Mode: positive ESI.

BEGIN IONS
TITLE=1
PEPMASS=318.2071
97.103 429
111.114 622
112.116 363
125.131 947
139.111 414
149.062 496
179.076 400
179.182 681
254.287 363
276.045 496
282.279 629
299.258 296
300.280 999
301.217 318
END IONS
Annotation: Ion formula probably C16H32NO3S+. A better scan would help confirm this. Observed at 321 s.

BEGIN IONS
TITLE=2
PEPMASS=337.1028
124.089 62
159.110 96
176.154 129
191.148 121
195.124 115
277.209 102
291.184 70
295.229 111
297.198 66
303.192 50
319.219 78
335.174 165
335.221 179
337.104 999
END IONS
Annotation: Ion formula probably C18H18NaO5+. Another ion of the same compound would help confirm this. Observed at 335 s.

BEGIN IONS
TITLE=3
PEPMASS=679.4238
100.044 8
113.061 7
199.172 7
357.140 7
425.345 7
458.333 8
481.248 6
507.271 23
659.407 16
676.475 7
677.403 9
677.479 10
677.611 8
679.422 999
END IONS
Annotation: Ion formula probably C32H64NaO13+. Another ion of the same compound would help confirm this. Observed at 340 s.

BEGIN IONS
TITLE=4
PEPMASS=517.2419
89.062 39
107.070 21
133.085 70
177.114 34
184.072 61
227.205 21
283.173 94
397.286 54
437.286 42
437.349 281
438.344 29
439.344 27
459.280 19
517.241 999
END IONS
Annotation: Losses from the precursor: SO3 to 437.286. Low-mass fragments fit 107.070 C4H11O3+. No confident formula. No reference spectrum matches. Observed at 343 s.

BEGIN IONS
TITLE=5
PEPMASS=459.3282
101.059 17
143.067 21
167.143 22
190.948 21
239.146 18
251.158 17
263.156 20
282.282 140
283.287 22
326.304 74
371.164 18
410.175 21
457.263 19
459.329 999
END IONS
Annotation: Ion formula probably C23H48NaO7+. Another ion of the same compound would help confirm this. Observed at 345 s.

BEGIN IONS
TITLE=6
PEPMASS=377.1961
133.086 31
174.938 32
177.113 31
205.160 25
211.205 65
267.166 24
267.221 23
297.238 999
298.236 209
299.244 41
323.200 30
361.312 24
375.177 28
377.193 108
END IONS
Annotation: Ion formula probably C21H29O6+. May be an in-source fragment. Some main peaks are unassigned, so the spectrum may be mixed. Observed at 349 s.

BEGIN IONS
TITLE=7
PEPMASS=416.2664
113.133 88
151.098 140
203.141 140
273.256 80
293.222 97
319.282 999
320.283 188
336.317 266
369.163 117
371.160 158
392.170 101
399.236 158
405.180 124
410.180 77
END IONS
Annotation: Tentatively 2-[2-(2-dodecoxyethoxy)ethoxy]ethyl hydrogen sulfate, CCCCCCCCCCCCOCCOCCOCCOS(=O)(=O)O or a related isomer (C18H38O7S, [M+NH4]+). A better scan would help confirm this. (p = 0.58). Observed at 352 s.
Structure candidates for C18H38O7S [M+NH4]+, most likely first: 2-[2-(2-dodecoxyethoxy)ethoxy]ethyl hydrogen sulfate, CCCCCCCCCCCCOCCOCCOCCOS(=O)(=O)O 58% | not listed 42%

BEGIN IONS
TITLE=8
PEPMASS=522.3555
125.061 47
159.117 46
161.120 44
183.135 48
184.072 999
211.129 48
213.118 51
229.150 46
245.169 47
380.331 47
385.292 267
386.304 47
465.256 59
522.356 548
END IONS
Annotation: Ion formula probably C26H53NO7P+. Likely class: Glycerophospholipids. (p = 0.60). Observed at 356 s.

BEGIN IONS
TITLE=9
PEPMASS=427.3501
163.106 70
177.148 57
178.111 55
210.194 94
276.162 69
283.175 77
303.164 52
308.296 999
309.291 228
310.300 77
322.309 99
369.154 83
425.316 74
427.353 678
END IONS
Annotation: Peaks explained: 322.309 C21H40NO+, 309.291 C19H37N2O+, 308.296 C20H38NO+. Tentatively CCCCCCCCC=CCCCCCCCC(=O)NCCN(CCO)CC(=O)O or a related isomer (C24H46N2O4, [M+H]+). Likely class: Carboxylic acids and derivatives. (p = 0.61). Observed at 356 s.
Structure candidates for C24H46N2O4 [M+H]+, most likely first: CCCCCCCCC=CCCCCCCCC(=O)NCCN(CCO)CC(=O)O 61% | CCCCCCCCC=CCCCCCCCC(=O)NCC[N+]([O-])(CC)CC(=O)O (in silico) 3% | not listed 36%

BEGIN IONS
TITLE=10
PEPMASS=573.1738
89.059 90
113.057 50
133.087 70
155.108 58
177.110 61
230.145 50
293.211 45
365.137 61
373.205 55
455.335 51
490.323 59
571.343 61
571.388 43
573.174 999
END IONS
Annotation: Ion formula probably C30H30NaO10+. Another ion of the same compound would help confirm this. Observed at 365 s.

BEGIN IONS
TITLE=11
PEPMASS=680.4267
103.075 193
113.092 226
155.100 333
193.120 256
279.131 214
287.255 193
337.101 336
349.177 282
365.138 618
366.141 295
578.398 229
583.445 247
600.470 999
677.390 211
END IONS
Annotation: Losses from the precursor: SO3 to 600.470. Ion formula probably C30H66NO13S+. Another ion of the same compound would help confirm this. Observed at 375 s.

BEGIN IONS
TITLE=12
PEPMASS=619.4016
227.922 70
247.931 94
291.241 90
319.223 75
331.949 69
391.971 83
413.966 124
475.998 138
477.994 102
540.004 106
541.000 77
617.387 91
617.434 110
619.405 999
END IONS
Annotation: Ion formula probably C30H60NaO11+. Another ion of the same compound would help confirm this. Observed at 383 s.

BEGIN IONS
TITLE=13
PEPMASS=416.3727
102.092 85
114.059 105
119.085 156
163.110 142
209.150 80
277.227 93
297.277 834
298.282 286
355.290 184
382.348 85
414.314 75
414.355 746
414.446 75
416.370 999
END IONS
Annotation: Ion formula probably C24H50NO4+. Observed at 392 s.

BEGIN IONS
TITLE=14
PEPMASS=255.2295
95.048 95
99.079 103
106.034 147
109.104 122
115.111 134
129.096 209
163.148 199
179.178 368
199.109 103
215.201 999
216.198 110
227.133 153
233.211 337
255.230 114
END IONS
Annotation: Ion formula probably C16H31O2+. A better scan would help confirm this. Some main peaks are unassigned, so the spectrum may be mixed. Observed at 392 s.

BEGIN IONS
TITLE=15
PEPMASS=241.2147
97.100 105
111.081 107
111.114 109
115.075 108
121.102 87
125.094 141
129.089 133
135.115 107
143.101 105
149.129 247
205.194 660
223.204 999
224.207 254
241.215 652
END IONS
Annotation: Losses from the precursor: H2O to 223.204, 2 H2O to 205.194. Ion C15H29O2+, likely [M+H]+ of C15H28O2; structure open. A better scan would help confirm this. (p = 0.73). Observed at 412 s.

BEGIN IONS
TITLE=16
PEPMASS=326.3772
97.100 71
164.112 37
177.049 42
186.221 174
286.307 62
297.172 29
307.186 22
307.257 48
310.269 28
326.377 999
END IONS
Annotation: Tentatively Didecyl-dimethylammonium, CCCCCCCCCC[N+](C)(C)CCCCCCCCCC or a related isomer (C22H48N, [M]+). Observed at 413 s.

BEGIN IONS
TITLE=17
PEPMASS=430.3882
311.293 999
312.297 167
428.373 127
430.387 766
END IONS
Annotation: Tentatively bis(2-hydroxyethyl)-methyl-(2-octadecanoyloxyethyl)azanium, CCCCCCCCCCCCCCCCCC(=O)OCC[N+](C)(CCO)CCO or a related isomer (C25H52NO4, [M]+). (p = 0.61). Observed at 414 s.
Structure candidates, most likely first: bis(2-hydroxyethyl)-methyl-(2-octadecanoyloxyethyl)azanium, CCCCCCCCCCCCCCCCCC(=O)OCC[N+](C)(CCO)CCO as [M]+ 61% | 2-(2-prop-2-enoxyethoxy)ethyl octadecanoate, C=CCOCCOCCOC(=O)CCCCCCCCCCCCCCCCC as [M+NH4]+ 4% | 2-[2-[2-(methylamino)ethoxy]ethoxy]ethyl octadecanoate, CCCCCCCCCCCCCCCCCC(=O)OCCOCCOCCNC as [M+H]+ 3% | not listed 32%

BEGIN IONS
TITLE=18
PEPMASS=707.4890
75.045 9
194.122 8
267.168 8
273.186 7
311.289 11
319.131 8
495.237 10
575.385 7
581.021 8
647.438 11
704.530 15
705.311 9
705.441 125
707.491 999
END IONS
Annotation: The ion is C35H72NaO12+. Another ion of the same compound would help confirm this. Observed at 416 s.

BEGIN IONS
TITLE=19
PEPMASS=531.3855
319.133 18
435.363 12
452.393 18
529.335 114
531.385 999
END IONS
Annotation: The ion is C27H56NaO8+. Another ion of the same compound would help confirm this. Observed at 419 s.

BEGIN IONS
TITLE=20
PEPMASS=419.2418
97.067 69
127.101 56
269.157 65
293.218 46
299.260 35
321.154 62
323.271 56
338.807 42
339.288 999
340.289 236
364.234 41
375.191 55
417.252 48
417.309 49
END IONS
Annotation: Losses from the precursor: SO3 to 339.288. Ion C19H40NaO6S+, likely [M+Na]+ of C19H40O6S; structure open. A better scan would help confirm this. (p = 0.92). Observed at 428 s.
Structure candidates for C19H40O6S [M+Na]+, most likely first: 2-(2-pentadecoxyethoxy)ethyl hydrogen sulfate, CCCCCCCCCCCCCCCOCCOCCOS(=O)(=O)O 18% | 1,3-bis(2-ethylhexoxy)propan-2-yl hydrogen sulfate, CCCCC(CC)COCC(COCC(CC)CCCC)OS(=O)(=O)O 6% | [(2R)-3-hexadecoxy-2-hydroxypropyl] hydrogen sulfate, CCCCCCCCCCCCCCCCOCC(O)COS(=O)(=O)O 5% | 1,3-bis(6-methylheptoxy)propan-2-yl hydrogen sulfate, CC(C)CCCCCOCC(COCCCCCC(C)C)OS(=O)(=O)O 5% | not listed 66%

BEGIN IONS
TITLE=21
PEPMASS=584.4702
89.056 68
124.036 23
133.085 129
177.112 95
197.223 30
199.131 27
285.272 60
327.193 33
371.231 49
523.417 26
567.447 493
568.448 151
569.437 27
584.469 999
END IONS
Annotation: Losses from the precursor: NH3 to 567.447. Tentatively CCCCCCCCCCCCCCOCCOCCOCCOCCOCCOCCOCCOCCO or a related isomer (C30H62O9, [M+NH4]+). Likely class: Organooxygen compounds. A better scan would help confirm this. (p = 0.64). Observed at 439 s.
Structure candidates for C30H62O9 [M+NH4]+, most likely first: CCCCCCCCCCCCCCOCCOCCOCCOCCOCCOCCOCCOCCO 64% | not listed 36%

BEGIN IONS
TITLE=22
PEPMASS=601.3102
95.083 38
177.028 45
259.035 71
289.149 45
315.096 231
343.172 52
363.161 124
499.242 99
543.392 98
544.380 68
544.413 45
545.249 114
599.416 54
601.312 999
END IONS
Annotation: Losses from the precursor: C4H8 to 545.249. Ion C28H51NaO10P+, likely [M+Na]+ of C28H51O10P; structure open. A better scan would help confirm this. (p = 0.79). Observed at 451 s.

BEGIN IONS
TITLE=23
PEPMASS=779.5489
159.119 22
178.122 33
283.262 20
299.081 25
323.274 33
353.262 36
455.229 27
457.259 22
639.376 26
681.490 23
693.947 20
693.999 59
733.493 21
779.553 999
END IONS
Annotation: Ion formula probably C39H80NaO13+. Another ion of the same compound would help confirm this. Observed at 456 s.

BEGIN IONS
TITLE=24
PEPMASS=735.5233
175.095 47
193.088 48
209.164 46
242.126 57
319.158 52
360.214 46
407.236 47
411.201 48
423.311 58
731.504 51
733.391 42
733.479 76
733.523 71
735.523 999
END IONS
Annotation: Ion formula probably C37H76NaO12+. Another ion of the same compound would help confirm this. Observed at 458 s.

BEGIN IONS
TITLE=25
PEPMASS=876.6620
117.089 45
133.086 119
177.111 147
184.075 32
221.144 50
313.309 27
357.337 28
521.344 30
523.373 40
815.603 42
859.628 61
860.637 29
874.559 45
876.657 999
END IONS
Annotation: The ion is C44H94NO15+. A better scan would help confirm this. (p = 0.91). Observed at 469 s.

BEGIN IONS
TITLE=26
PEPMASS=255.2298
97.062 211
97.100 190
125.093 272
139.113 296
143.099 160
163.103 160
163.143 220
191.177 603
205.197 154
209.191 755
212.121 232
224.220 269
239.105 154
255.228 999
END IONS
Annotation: Low-mass fragments fit 97.100 C7H13+. No confident formula. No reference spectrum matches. Observed at 472 s.

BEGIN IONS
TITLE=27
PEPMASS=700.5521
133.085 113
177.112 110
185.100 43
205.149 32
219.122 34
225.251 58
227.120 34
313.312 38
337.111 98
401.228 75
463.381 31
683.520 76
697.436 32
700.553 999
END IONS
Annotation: The ion is C36H78NO11+. A better scan would help confirm this. Observed at 474 s.

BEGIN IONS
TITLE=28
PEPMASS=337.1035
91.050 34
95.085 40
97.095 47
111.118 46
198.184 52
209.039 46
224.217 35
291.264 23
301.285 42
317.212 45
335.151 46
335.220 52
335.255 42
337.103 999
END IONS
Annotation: Ion formula probably C18H18NaO5+. A better scan would help confirm this. Observed at 475 s.

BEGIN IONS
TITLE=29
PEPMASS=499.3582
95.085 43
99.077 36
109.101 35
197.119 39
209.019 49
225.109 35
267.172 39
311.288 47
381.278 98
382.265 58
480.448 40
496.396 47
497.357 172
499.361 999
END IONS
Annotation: Low-mass fragments fit 109.101 C8H13+, 95.085 C7H11+. No confident formula. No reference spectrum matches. Observed at 476 s.

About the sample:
Species: Homo sapiens
Instrument: maXis
Preparation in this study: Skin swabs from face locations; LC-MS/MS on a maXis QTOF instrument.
Treatment: Colgate facial cleanser
Time: day 1, 4 hours after first use
Material: facial skin swab
Dataset: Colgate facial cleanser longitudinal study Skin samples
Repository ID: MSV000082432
